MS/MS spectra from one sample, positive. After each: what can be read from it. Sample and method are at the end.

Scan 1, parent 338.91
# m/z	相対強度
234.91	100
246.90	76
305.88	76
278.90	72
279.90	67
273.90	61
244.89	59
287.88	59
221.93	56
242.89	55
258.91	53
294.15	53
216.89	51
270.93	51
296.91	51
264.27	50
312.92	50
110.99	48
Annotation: Likely inorganic or metal-containing ion. Eluted at 5.1 min.

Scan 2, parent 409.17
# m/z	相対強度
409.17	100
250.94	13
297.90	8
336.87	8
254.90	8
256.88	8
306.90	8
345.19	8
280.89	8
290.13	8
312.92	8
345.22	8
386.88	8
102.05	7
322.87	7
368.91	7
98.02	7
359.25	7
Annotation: Best ion formula, uncertain: C22H26NaO6+. This ion alone may not settle the call. Eluted at 5.2 min.

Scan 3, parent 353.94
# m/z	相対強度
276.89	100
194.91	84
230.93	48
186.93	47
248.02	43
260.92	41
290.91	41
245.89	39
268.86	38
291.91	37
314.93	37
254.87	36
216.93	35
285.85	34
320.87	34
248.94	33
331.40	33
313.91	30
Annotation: Likely inorganic or metal-containing ion. Eluted at 5.2 min.

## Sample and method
Organism: Homo sapiens
MS platform: maXis
Extract: ethyl acetate then methanol
Material: sputum
Method: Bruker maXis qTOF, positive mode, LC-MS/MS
Clinical group: cystic fibrosis
Title: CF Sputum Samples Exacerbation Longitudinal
